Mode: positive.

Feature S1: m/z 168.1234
89.0599:100 C4H9O2+ (loss of C2H9NO2),84.9599:78,151.0967:49 C6H15O4+ (loss of NH3),102.9704:15,144.9977:11,133.0860:10 C6H13O3+ (loss of H2O + NH3),105.0337:8,120.9809:6,143.9967:5,107.0704:5 C4H11O3+ (loss of C2H7NO),141.0547:5,90.0632:5,152.1000:4,130.9819:4,125.9864:3,56.9653:2,69.0452:2
Call: [M+NH4]+ of C6H14O4; best candidate, uncertain: Triethylene glycol, OCCOCCOCCO. Confidence 0.69. Elutes at 0.4 min.
Structure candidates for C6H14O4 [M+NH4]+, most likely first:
- 69% Triethylene glycol, OCCOCCOCCO
- 31% other

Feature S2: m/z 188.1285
142.1228:100 C8H16NO+ (loss of CH2O2),95.0493:28 C6H7O+ (loss of C3H11NO2),171.0631:23,153.0912:20 C9H13O2+ (loss of H2O + NH3),109.0650:14 C7H9O+ (loss of C2H9NO2),143.1263:10,74.0604:10 C3H8NO+,86.0603:9 C4H8NO+,84.9599:9,188.1282:8 C9H18NO3+ precursor,86.0966:8 C5H12N+,93.0701:7 C7H9+ (loss of C2H9NO3),159.0331:7,111.0805:6 C7H11O+ (loss of C2H7NO2),146.0813:6 C6H12NO3+ (loss of C3H6),69.0703:5 C5H9+,113.0599:5 C6H9O2+ (loss of C3H9NO),170.0812:4,85.0286:4 C4H5O2+,119.9755:4,110.0967:4,56.9654:4,128.9508:4,84.0447:4,123.0806:4,81.0701:4,177.0439:4,83.0495:3
Call: Likely formula C9H17NO3 ([M+H]+, ion C9H18NO3+). Likely class: Carboxylic acids and derivatives. Confidence 0.82. Elutes at 0.4 min.

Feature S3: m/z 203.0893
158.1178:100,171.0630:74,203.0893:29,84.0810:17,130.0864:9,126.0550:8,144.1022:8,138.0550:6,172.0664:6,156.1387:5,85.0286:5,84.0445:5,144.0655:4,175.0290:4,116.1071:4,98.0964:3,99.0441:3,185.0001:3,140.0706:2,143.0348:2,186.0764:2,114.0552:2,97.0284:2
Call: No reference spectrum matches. No confident formula. Precursor loses CH4O to 171.0630. By mass alone: 84.0810 C5H10N+. Commonly read as 84.0810 (lysine or pipecolate immonium), though other structures fit. Elutes at 0.5 min.

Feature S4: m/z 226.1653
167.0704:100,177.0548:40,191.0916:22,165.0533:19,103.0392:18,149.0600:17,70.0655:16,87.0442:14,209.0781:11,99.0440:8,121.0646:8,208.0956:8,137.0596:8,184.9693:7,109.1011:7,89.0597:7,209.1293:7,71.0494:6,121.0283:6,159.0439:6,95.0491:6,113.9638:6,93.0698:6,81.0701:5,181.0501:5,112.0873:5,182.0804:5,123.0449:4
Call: Ion formula probably C9H24NO5+. This spectrum alone may not be enough to confirm it. Much of the strong signal is not assigned to this ion. Elutes at 0.5 min.

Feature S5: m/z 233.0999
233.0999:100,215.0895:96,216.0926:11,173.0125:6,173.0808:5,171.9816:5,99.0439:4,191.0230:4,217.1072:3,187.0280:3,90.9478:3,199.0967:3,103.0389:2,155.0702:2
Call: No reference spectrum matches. Ranked ion formulas (unconfirmed): C14H17OS+ (26% of fragment height). Precursor loses H2O to 215.0895. Elutes at 0.5 min.

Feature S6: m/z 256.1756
89.0599:100 C4H9O2+,175.0967:94 C8H15O4+ (loss of C2H11NO2),239.1497:68 C10H23O6+ (loss of NH3),87.0443:60 C4H7O2+,232.9285:59,133.0863:53 C6H13O3+,84.9599:52,153.0552:30,173.0127:30,171.9818:22,204.9328:22,140.0685:22,250.9393:21,127.0734:20,70.0655:19,169.0499:19,141.9797:18,176.9388:18,191.0229:17,167.0703:17,213.9230:10,158.9287:10,233.9816:9,214.9184:9,233.0331:9,95.0855:9 C7H11+,81.0702:9 C6H9+,163.0751:9
Call: [M+NH4]+ of C10H22O6; best candidate, uncertain: pentaethylene glycol, OCCOCCOCCOCCOCCO. Confidence 0.52. Elutes at 0.5 min.
Structure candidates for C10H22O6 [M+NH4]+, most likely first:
- 52% pentaethylene glycol, OCCOCCOCCOCCOCCO
- 48% other

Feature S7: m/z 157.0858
125.0026:100,97.0649:65 C6H9O+ (loss of C2H4O2),99.0441:57 C5H7O2+ (loss of C3H6O),106.9920:55,111.0805:45 C7H11O+ (loss of CH2O2),139.0754:40 C8H11O2+ (loss of H2O),97.0077:32,69.0702:29 C5H9+ (loss of C3H4O3),111.0442:26 C6H7O2+ (loss of C2H6O),71.0495:25 C4H7O+ (loss of C4H6O2),157.0847:17 C8H13O3+ precursor,115.0754:17 C6H11O2+ (loss of C2H2O),93.0700:13 C7H9+ (loss of CH2O2 + H2O),126.0438:12,97.0287:11 C5H5O2+ (loss of C3H8O),83.0494:11 C5H7O+ (loss of C3H6O2),115.9641:10,83.0857:9 C6H11+ (loss of C2H2O3),55.0548:9 C4H7+,56.9653:8,78.9972:8,87.0442:7 C4H7O2+ (loss of C4H6O),98.0602:7,140.0699:7,55.0184:7 C3H3O+,139.0389:6,67.0546:6 C5H7+ (loss of C3H6O3),70.0655:6
Call: Likely formula C8H12O3 ([M+H]+, ion C8H13O3+). A better scan would help confirm this. Confidence 0.80. Elutes at 0.5 min.

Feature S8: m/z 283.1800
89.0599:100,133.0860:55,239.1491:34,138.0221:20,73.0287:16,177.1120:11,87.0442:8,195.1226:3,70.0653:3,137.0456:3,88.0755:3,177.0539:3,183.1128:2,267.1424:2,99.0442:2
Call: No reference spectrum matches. No confident formula. By mass alone: 89.0599 C4H9O2+, 73.0287 C3H5O2+. Commonly read as 89.0599 (polyethylene glycol unit), though other structures fit. Elutes at 0.5 min.

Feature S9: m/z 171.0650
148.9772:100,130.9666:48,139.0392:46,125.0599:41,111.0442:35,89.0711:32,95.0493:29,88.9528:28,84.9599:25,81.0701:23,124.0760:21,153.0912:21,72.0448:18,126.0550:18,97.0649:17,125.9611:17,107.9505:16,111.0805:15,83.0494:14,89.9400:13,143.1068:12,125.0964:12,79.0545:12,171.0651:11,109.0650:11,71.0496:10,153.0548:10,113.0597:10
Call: Likely formula C8H10O4 ([M+H]+, ion C8H11O4+). Much of the strong signal is not assigned to this ion. Elutes at 0.5 min.

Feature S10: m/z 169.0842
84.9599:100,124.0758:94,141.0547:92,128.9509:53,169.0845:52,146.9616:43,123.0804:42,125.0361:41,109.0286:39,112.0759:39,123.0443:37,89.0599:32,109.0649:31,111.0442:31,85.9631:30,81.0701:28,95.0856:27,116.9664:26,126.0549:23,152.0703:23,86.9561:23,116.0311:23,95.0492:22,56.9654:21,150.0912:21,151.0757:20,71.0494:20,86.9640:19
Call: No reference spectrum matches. No confident formula. By mass alone: 123.0443 C7H7O2+, 95.0856 C7H11+, 89.0599 C4H9O2+, 81.0701 C6H9+, 71.0494 C4H7O+. Commonly read as 89.0599 (polyethylene glycol unit), though other structures fit. Elutes at 0.6 min.

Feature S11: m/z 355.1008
355.1003:100 C14H20NaO9+ precursor,192.0392:22 C8H9NaO4+•,89.0598:16 C4H9O2+,73.0288:15 C3H5O2+,193.0464:11 C8H10NaO4+,133.0862:9 C6H13O3+,140.0681:4,324.0820:3 C13H17NaO8+•,185.0418:3 C6H10NaO5+,91.0576:2,157.0850:2,308.8990:2,159.0641:2,227.8820:2,84.9947:1
Call: Tentatively Leonuriside A, COc1cc(O)cc(OC)c1OC1OC(CO)C(O)C(O)C1O or a related isomer (C14H20O9, [M+Na]+). Confidence 0.51. Elutes at 0.6 min.
Structure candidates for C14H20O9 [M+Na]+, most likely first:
- 30% Leonuriside A, COc1cc(O)cc(OC)c1OC1OC(CO)C(O)C(O)C1O
- 17% Koaburaside, COc1cc(OC2OC(CO)C(O)C(O)C2O)cc(OC)c1O
- 53% other

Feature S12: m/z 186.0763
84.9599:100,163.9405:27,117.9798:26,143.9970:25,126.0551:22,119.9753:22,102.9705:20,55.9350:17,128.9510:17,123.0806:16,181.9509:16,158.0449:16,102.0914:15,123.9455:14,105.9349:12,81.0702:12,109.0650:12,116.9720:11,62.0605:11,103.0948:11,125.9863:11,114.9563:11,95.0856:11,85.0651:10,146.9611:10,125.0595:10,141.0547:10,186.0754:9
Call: Ion formula probably C8H12NO4+. Much of the strong signal is not assigned to this ion. Elutes at 0.6 min.

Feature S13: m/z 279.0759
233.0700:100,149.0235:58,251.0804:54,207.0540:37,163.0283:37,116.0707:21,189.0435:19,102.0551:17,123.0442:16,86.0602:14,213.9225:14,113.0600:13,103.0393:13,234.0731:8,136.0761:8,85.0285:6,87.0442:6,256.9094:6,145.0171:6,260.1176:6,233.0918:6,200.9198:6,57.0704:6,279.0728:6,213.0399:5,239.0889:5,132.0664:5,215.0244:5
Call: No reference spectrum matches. Ranked ion formulas (unconfirmed): C8H15N4O5S+ (87% of fragment height). Precursor loses CO to 251.0804, CH2O2 to 233.0700. By mass alone: 136.0761 C8H10NO+, 116.0707 C5H10NO2+, 113.0600 C6H9O2+, 103.0393 C4H7O3+, 102.0551 C4H8NO2+, 87.0442 C4H7O2+, 86.0602 C4H8NO+, 85.0285 C4H5O2+, 57.0704 C4H9+. Elutes at 0.6 min.

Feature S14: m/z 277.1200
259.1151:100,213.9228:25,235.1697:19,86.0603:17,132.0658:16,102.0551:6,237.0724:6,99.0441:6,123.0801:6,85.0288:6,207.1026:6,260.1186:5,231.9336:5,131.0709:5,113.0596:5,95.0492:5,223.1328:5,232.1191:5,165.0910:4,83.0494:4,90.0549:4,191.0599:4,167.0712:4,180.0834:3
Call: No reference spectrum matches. No confident formula. By mass alone: 132.0658 C5H10NO3+, 131.0709 C6H11O3+, 102.0551 C4H8NO2+, 86.0603 C4H8NO+, 85.0288 C4H5O2+. Elutes at 0.6 min.

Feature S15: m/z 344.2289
163.0754:100 C10H11O2+,105.0336:70 C7H5O+,89.0599:38 C4H9O2+ from *CCOCCO,133.0860:23 C6H13O3+ from *CCOCCOCCO,157.0836:21,164.0791:13,327.2016:11 C14H31O8+ (loss of NH3),317.0236:5,140.0687:4,85.0287:4,181.0506:4,106.0371:4,211.0932:3,177.1120:3,232.9281:3,196.9884:3,145.0488:3,93.8855:3,120.0099:3,106.0629:2,180.9206:2
Call: Likely heptaethylene glycol, OCCOCCOCCOCCOCCOCCOCCO (C14H30O8, [M+NH4]+). Likely class: Organooxygen compounds. Confidence 0.87. Elutes at 0.6 min.
Structure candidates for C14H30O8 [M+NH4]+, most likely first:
- 87% heptaethylene glycol, OCCOCCOCCOCCOCCOCCOCCO
- 13% other

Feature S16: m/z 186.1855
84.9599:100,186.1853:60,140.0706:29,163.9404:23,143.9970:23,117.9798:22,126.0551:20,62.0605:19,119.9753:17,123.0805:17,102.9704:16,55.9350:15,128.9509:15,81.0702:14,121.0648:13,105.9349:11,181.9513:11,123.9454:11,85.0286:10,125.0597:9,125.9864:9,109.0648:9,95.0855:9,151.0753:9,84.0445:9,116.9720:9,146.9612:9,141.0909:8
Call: Ion formula probably C11H24NO+. A better scan would help confirm this. Much of the strong signal is not assigned to this ion. Elutes at 0.7 min.

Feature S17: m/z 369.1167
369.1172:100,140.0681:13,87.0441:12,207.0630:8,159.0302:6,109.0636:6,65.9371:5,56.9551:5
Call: Ion formula C15H22NaO9+; adduct and structure open. A better scan would help confirm this. Elutes at 0.7 min.

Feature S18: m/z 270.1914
175.0966:100 C8H15O4+ (loss of C3H13NO2),87.0442:40 C4H7O2+,128.1073:11,176.1004:9,201.0434:9,201.9803:7,193.1076:7 C8H17O5+ (loss of C3H11NO),229.0383:6,183.9692:6,219.0533:5,89.0598:4,200.0132:4,239.0894:3,247.0500:3,84.9598:3,131.0702:3,238.1649:2,59.0497:2,95.0854:2
Call: Ion formula probably C11H28NO6+. Confidence 0.51. Elutes at 0.7 min.

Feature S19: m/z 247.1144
215.0893:100 C8H16NaO5+ (loss of CH4O),247.1151:57 C9H20NaO6+ precursor,216.0928:11,102.0551:7,201.0432:5,124.0870:4,86.0967:4,202.1078:4,132.1019:4,219.0542:4,201.1235:4,84.9600:3,167.1069:3,88.0396:2,173.0486:2,184.0969:2,219.0908:2,141.1028:2
Call: Ion formula probably C9H20NaO6+. A better scan would help confirm this. Confidence 0.77. Elutes at 0.7 min.

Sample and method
Source: Homo sapiens
Acquired on: Q Exactive
Sample metadata: material: oral cavity swab; time: day 7; extract: ethanol-water (9:1); method: C18 reverse phase, positive ESI, Q Exactive
